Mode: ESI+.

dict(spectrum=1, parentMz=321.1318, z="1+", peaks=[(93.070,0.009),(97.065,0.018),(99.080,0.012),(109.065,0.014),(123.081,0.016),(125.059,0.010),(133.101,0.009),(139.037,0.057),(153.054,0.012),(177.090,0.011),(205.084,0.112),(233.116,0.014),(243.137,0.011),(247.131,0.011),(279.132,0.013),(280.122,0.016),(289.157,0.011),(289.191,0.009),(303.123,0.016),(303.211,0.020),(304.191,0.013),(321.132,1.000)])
Tentative composition C15H22NaO6+. (p = 0.81). Retention time: 4.7 min.
Fragment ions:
  93.070 C7H9+
  97.065 C6H9O+
  99.080 C6H11O+
  109.065 C7H9O+
  125.059 C7H9O2+
  133.101 C10H13+
  139.037 C5H8NaO3+
  205.084 C10H14NaO3+
  233.116 C12H18NaO3+ (C3H4O3 lost)
  243.137 C14H20NaO2+ (CH2O4 lost)
  247.131 C13H20NaO3+ (C2H2O3 lost)
  321.132 C15H22NaO6+ (precursor)

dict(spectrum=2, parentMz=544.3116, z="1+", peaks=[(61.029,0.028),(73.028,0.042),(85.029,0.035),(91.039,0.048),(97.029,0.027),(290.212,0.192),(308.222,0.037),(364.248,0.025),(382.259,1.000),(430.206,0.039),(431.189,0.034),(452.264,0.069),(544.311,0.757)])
Tentative composition C27H46NO10+. (p = 0.68). Retention time: 4.7 min.
Fragment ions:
  73.028 C3H5O2+
  91.039 C3H7O3+
  290.212 C18H28NO2+
  382.259 C21H36NO5+
  452.264 C24H38NO7+ (C3H8O3 lost)
  544.311 C27H46NO10+ (precursor)

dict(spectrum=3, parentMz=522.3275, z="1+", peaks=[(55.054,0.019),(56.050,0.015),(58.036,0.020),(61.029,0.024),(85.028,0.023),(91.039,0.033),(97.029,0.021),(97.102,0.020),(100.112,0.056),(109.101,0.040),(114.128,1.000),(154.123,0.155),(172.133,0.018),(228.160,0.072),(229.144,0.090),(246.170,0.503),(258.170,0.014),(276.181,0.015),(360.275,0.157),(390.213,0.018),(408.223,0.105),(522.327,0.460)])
Tentative composition C25H48NO10+. (p = 0.58). Retention time: 4.7 min.
Fragment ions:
  100.112 C6H14N+
  109.101 C8H13+
  114.128 C7H16N+
  154.123 C9H16NO+
  228.160 C12H22NO3+
  229.144 C12H21O4+
  246.170 C12H24NO4+
  360.275 C19H38NO5+
  408.223 C18H34NO9+
  522.327 C25H48NO10+ (precursor)

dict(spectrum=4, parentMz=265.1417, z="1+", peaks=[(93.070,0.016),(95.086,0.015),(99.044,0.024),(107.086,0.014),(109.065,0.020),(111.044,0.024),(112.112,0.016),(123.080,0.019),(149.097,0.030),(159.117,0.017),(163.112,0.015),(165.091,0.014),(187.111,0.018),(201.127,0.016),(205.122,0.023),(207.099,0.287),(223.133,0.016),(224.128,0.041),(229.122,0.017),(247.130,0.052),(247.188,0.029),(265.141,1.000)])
Ion C13H22NaO4+, likely [M+Na]+ of C13H22O4; structure open. (p = 0.82). Retention time: 4.8 min.
Fragment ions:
  93.070 C7H9+
  95.086 C7H11+
  99.044 C5H7O2+
  107.086 C8H11+
  109.065 C7H9O+
  111.044 C6H7O2+
  149.097 C10H13O+
  159.117 C12H15+
  163.112 C11H15O+
  165.091 C10H13O2+
  187.111 C13H15O+ (H7NaO3 lost)
  205.122 C13H17O2+ (H5NaO2 lost)
  207.099 C10H16NaO3+ (C3H6O lost)
  223.133 C13H19O3+ (H3NaO lost)
  247.130 C13H20NaO3+ (H2O lost)
  265.141 C13H22NaO4+ (precursor)

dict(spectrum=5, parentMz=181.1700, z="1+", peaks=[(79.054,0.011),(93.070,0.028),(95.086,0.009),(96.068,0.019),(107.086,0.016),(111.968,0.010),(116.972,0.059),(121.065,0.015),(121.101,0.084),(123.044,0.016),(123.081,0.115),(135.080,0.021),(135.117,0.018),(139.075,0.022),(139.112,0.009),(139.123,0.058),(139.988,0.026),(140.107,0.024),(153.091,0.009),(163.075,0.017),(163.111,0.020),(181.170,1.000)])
Neutral losses: C3H6 to 139.123. Small ions: 139.123 C8H15N2+, 135.117 C10H15+, 107.086 C8H11+, 95.086 C7H11+, 93.070 C7H9+, 79.054 C6H7+. No formula scored well. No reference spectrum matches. Retention time: 4.8 min.

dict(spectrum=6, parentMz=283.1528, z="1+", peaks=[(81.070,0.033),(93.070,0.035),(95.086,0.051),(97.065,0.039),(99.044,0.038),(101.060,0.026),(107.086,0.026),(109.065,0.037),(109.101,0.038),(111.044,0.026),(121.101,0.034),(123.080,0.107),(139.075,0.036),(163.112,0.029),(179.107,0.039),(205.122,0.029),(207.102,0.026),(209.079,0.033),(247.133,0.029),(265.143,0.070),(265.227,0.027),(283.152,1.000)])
Neutral losses: H2O to 265.143. Small ions: 163.112 C11H15O+, 111.044 C6H7O2+, 109.101 C8H13+, 109.065 C7H9O+, 107.086 C8H11+, 101.060 C5H9O2+, 99.044 C5H7O2+, 97.065 C6H9O+, 95.086 C7H11+, 93.070 C7H9+, 81.070 C6H9+. No formula scored well. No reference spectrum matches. Retention time: 4.9 min.

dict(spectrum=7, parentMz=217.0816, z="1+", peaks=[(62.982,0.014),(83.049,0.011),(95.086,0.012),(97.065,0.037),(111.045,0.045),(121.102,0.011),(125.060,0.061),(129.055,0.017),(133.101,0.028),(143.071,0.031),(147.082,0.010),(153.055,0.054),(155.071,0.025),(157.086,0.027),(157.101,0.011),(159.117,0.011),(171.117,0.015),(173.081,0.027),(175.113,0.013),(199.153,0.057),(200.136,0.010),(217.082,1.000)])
Small ions: 143.071 C7H11O3+, 133.101 C10H13+, 129.055 C6H9O3+, 125.060 C7H9O2+, 111.045 C6H7O2+, 83.049 C5H7O+. No formula scored well. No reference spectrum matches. Retention time: 4.9 min.

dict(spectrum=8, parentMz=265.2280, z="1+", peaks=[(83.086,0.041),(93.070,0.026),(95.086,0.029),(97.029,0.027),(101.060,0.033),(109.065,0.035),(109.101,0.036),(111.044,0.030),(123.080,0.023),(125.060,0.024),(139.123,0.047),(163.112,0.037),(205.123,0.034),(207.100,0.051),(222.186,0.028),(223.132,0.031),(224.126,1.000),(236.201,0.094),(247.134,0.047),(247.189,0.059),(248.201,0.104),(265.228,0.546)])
The ion is C16H29N2O+. This scan alone may not settle the call. Retention time: 4.9 min.

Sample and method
Listed for the study as a whole: environmental samples, Synechococcus
MS platform: Q Exactive
Material: Synechococcus algae extract only
Method: positive mode, Q Exactive, MS2 DDA
Title: DOM LCMS Interlab Ring Trial - Lab 2
